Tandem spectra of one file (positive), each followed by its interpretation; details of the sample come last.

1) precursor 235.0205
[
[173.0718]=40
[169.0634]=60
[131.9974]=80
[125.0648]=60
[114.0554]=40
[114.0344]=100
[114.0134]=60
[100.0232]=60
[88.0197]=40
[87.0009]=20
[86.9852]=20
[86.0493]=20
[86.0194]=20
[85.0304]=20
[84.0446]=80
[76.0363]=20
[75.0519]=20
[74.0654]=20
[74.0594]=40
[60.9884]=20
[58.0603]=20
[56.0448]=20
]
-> Small ions: 74.0594 C3H8NO+. No formula scored well. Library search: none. It comes off at 232 s.

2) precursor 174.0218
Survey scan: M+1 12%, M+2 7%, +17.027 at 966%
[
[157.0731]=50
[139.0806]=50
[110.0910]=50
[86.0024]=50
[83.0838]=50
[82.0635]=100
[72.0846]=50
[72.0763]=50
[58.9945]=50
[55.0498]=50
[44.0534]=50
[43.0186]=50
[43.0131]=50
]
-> The ion is C6H8NO3S+. This ion alone may not settle the call. Some main peaks are unassigned, so the spectrum may be mixed. It comes off at 231 s.

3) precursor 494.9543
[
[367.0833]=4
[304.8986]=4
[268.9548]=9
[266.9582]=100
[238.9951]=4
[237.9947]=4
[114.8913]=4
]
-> Reads as inorganic or metal-containing ion. It comes off at 235 s.

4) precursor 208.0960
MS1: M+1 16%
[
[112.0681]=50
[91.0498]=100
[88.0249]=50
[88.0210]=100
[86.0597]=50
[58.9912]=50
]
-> The ion is C11H14NO3+. This scan alone may not settle the call. Some main peaks are unassigned, so the spectrum may be mixed. It comes off at 232 s.

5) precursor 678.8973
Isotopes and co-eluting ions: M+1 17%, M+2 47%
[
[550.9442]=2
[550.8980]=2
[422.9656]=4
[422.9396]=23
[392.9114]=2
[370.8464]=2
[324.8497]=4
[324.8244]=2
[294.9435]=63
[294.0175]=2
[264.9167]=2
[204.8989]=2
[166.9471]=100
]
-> Reads as inorganic or metal-containing ion. It comes off at 237 s.

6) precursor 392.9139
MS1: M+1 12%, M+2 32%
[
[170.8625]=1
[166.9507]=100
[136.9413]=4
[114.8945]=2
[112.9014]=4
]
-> Reads as inorganic or metal-containing ion. It comes off at 237 s.

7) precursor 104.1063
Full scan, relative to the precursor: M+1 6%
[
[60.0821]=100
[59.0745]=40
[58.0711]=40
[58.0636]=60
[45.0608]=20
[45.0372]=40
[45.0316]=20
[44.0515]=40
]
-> The ion is C5H14NO+. This scan alone may not settle the call. Some main peaks are unassigned, so the spectrum may be mixed. It comes off at 234 s.

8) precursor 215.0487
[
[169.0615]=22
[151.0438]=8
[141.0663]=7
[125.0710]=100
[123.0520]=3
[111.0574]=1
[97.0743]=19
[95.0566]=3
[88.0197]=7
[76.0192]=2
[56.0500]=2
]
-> Tentative composition C8H11N2O3S+. It comes off at 232 s.
Assigned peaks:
  m/z 169.0615 C7H9N2O3+ (CH2S lost)
  m/z 141.0663 C6H9N2O2+ (C2H2OS lost)
  m/z 125.0710 C6H9N2O+ (C2H2O2S lost)

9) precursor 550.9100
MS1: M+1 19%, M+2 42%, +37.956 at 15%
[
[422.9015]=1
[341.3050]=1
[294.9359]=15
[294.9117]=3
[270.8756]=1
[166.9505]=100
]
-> Reads as inorganic or metal-containing ion. It comes off at 236 s.

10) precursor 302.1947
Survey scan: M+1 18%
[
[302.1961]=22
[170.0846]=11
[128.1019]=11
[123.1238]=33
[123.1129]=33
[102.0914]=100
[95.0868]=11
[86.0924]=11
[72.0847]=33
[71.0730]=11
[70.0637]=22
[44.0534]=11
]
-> Tentatively CC1(C)CC(OC(=O)CCC(=O)O)CC(C)(C)N1CCO (C15H27NO5, [M+H]+). This scan alone may not settle the call. It comes off at 234 s.
Assigned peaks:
  m/z 302.1961 C15H28NO5+ (precursor)
  m/z 102.0914 C5H12NO+
  m/z 95.0868 C7H11+
  m/z 70.0637 C4H8N+
Candidates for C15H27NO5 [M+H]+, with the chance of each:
  CC1(C)CC(OC(=O)CCC(=O)O)CC(C)(C)N1CCO (0.60)
  CC1(C)CC(O)CC(C)(C)N1CCOC(=O)CCC(=O)O (0.04)
  CCON1C(C)(C)CC(OC(=O)CCC(=O)O)CC1(C)C (0.03)
  CC(O)N1C(C)(C)CC(OC(=O)CCC(=O)O)CC1(C)C (0.03)
  none of these (0.30)

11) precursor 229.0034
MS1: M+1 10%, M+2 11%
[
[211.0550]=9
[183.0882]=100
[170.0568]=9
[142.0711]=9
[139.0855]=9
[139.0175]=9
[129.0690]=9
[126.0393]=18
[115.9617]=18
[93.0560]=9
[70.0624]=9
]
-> The ion is C6H10KN2O3S+. This ion alone may not settle the call. Some main peaks are unassigned, so the spectrum may be mixed. It comes off at 233 s.

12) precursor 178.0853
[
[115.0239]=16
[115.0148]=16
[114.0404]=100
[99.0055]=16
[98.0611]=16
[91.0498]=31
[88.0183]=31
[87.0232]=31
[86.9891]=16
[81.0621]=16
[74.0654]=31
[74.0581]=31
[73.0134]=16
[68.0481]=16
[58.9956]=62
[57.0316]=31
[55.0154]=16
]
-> Tentative composition C10H12NO2+. This scan alone may not settle the call. Some main peaks are unassigned, so the spectrum may be mixed. It comes off at 233 s.

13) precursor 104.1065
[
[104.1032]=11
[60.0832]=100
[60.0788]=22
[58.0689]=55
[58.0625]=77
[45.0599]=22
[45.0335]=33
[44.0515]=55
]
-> Tentative composition C5H14NO+. Some main peaks are unassigned, so the spectrum may be mixed. It comes off at 237 s.

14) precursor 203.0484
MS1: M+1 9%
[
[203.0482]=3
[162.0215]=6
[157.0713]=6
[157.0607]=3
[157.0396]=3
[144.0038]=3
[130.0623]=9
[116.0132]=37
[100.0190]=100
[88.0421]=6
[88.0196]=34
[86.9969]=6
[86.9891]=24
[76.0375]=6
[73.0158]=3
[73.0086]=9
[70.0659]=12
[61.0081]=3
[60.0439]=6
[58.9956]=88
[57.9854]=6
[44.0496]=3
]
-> Ion C7H11N2O3S+, likely [M+H]+ of C7H10N2O3S; structure open. Likely class: Carboxylic acids and derivatives. It comes off at 232 s.
Assigned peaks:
  m/z 203.0482 C7H11N2O3S+ (precursor)
  m/z 162.0215 C5H8NO3S+ (C2H3N lost)
  m/z 86.9891 C3H3OS+
  m/z 70.0659 C4H8N+
  m/z 60.0439 C2H6NO+
  m/z 58.9956 C2H3S+
Candidates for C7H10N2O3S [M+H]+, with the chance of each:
  CC1=NC(C(=O)NCC(=O)O)CS1 (in silico) (0.19)
  none of these (0.81)

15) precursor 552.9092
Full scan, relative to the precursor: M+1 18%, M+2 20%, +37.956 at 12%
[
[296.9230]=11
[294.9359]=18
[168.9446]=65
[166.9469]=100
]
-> Reads as inorganic or metal-containing ion. It comes off at 236 s.

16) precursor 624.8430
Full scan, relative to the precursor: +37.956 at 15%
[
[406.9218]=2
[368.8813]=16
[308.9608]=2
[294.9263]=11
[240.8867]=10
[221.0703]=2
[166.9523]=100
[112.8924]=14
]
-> Reads as inorganic or metal-containing ion. It comes off at 236 s.

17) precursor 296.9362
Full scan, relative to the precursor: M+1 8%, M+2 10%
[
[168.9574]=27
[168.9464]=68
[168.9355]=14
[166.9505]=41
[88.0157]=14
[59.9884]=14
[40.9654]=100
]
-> Reads as inorganic or metal-containing ion. It comes off at 236 s.

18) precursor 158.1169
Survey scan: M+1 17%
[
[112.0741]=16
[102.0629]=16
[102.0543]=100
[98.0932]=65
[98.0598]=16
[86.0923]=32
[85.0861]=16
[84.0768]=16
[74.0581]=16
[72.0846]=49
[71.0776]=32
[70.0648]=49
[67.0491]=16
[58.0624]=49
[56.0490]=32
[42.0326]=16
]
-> Precursor loses C2H6O to 112.0741, C4H8 to 102.0543. Small ions: 102.0543 C4H8NO2+, 70.0648 C4H8N+, 56.0490 C3H6N+, 42.0326 C2H4N+. No formula scored well. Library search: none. It comes off at 232 s.

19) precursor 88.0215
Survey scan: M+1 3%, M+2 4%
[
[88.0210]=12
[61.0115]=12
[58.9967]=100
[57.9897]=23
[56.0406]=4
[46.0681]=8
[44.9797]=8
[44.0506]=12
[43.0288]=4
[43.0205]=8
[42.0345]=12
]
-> The ion is C3H6NS+. May be an in-source fragment. Some main peaks are unassigned, so the spectrum may be mixed. It comes off at 231 s.

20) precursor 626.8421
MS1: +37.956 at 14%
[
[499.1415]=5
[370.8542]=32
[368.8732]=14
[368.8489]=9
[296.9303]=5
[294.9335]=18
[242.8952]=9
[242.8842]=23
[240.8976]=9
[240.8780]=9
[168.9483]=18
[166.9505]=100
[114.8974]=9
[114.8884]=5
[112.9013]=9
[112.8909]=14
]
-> Reads as inorganic or metal-containing ion. It comes off at 236 s.

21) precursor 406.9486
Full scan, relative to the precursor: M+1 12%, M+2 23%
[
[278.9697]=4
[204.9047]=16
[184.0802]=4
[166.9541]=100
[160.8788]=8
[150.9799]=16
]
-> Reads as inorganic or metal-containing ion. It comes off at 236 s.

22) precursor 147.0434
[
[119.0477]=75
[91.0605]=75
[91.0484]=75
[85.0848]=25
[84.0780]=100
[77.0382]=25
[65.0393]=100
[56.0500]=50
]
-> Tentative composition C9H7O2+. May be an in-source fragment. Some main peaks are unassigned, so the spectrum may be mixed. It comes off at 230 s.

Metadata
Species: Homo sapiens
Acquired on: ABI Sciex 6600 TripleTOF
Study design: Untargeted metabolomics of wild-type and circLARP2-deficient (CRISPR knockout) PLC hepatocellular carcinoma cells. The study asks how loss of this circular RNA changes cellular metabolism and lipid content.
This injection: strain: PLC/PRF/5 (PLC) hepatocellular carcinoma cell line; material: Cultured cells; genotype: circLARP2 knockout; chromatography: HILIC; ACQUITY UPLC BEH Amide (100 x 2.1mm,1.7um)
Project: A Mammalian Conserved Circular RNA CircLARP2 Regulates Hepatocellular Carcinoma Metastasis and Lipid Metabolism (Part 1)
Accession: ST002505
